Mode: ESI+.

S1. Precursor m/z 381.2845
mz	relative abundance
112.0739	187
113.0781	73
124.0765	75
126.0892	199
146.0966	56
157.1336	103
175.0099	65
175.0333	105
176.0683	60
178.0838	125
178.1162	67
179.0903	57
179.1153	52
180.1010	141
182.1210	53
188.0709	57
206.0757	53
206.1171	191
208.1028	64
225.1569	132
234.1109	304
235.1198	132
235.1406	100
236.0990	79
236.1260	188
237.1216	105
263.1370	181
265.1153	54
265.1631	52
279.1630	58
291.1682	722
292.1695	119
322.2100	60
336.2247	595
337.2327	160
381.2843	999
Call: Ion C20H37N4O3+, likely [M+H]+ of C20H36N4O3; structure open. It comes off at 11.3 min.

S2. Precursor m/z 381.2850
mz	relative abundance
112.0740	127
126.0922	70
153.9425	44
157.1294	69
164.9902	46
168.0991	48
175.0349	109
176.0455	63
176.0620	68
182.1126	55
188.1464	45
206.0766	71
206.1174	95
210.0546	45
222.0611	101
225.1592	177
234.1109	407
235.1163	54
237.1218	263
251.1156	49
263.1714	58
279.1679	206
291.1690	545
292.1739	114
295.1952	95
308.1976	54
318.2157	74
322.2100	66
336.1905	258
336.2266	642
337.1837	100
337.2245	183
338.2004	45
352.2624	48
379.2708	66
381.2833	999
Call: Ion formula probably C20H37N4O3+. It comes off at 11.7 min.

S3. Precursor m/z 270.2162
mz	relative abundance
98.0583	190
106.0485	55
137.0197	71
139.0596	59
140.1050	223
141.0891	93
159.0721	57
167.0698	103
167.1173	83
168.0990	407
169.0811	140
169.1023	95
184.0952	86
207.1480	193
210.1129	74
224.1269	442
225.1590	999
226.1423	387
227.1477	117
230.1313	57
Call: Ion formula probably C14H28N3O2+. The call may need more than this one scan. Some main peaks are unassigned, so the spectrum may be mixed. It comes off at 12.1 min.

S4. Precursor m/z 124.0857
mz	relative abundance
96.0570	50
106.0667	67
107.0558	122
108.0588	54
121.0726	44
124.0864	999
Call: The ion is C6H10N3+. This scan alone may not settle the call. It comes off at 13.0 min.

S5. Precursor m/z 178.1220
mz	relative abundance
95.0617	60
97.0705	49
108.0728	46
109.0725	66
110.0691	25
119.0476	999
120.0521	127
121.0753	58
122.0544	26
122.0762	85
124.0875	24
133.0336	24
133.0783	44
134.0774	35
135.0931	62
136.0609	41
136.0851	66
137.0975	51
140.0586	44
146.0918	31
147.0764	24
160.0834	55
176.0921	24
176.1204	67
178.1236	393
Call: Ion formula probably C11H16NO+. (p = 0.83). It comes off at 13.1 min.
Peak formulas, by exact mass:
- 119.0476 C8H7O+

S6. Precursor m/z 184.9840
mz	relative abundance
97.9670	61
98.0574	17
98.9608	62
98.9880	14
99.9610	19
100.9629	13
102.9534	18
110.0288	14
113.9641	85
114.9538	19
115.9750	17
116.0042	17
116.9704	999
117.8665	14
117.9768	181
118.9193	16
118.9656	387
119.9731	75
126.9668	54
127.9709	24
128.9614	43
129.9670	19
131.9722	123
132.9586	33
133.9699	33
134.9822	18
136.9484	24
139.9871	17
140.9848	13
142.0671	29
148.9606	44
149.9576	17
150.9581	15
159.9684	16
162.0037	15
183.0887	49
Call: Likely inorganic or metal-containing ion. (p = 0.80). It comes off at 13.1 min.

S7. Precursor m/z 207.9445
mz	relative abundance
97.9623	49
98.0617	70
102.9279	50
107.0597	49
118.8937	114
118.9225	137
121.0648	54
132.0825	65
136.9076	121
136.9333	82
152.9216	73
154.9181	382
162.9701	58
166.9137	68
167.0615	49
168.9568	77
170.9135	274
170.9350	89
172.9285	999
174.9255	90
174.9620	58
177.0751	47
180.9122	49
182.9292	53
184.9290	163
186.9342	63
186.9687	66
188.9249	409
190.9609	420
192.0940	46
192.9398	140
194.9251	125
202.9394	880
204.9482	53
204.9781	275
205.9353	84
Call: Likely inorganic or metal-containing ion. (p = 0.80). It comes off at 13.2 min.

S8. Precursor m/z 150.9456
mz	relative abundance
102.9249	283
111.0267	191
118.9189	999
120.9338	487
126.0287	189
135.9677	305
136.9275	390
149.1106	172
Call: Losses from the precursor: CH2O to 120.9338, CH4O to 118.9189. No confident formula. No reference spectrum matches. It comes off at 13.3 min.

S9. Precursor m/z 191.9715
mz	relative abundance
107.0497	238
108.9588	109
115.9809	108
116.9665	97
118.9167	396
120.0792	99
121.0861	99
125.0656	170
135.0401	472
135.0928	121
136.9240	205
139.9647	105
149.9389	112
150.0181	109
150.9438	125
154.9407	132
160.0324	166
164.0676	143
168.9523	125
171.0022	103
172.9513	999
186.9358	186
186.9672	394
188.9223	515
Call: Likely inorganic or metal-containing ion. (p = 0.65). It comes off at 13.3 min.

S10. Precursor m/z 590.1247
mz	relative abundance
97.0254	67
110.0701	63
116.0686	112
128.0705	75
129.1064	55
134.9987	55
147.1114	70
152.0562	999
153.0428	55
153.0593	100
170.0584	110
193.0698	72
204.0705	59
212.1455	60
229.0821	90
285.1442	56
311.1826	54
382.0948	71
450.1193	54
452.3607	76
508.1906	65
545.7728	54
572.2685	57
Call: Ion C19H25N7O13P+, likely [M+H]+ of C19H24N7O13P; structure open. This scan alone may not settle the call. (p = 0.71). It comes off at 13.5 min.
Peak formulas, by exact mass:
- 204.0705 C5H10N5O4+
- 147.1114 C6H15N2O2+
- 128.0705 C6H10NO2+
- 110.0701 C5H8N3+
Chance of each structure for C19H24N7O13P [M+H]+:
- Nc1nc2c(ncn2C2OC(CO)C(OP(=O)(O)OCC3OC(n4ccc(=O)[nH]c4=O)C(O)C3O)C2O)c(=O)[nH]1, p=14%
- Nc1nc2c(ncn2C2OC(COP(=O)(O)OC3C(CO)OC(n4ccc(=O)[nH]c4=O)C3O)C(O)C2O)c(=O)[nH]1, p=9%
- N=c1nc(O)c2ncn(C3OC(COP(=O)(O)OC4C(O)C(CO)OC4n4ccc(O)nc4=O)C(O)C3O)c2[nH]1, p=6%
- Nc1nc2c(ncn2C2OC(CO)C(OP(=O)(O)OC3C(CO)OC(n4ccc(=O)[nH]c4=O)C3O)C2O)c(=O)[nH]1, p=4%
- Nc1nc2c(ncn2C2OC(CO)C(OP(=O)(O)OC3C(O)C(CO)OC3n3ccc(=O)[nH]c3=O)C2O)c(=O)[nH]1, p=4%
- other, p=63%

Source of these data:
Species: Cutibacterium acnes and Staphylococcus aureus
MS platform: maXis
Preparation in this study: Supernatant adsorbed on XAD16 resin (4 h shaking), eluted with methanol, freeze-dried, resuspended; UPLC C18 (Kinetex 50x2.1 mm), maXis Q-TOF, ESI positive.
Strain: KPA171202 and JE2
Treatment: coculture
Material: culture supernatant XAD16 extract
Method: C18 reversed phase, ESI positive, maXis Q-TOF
Setting: anaerobic culture
Medium: BHI liquid medium
Project: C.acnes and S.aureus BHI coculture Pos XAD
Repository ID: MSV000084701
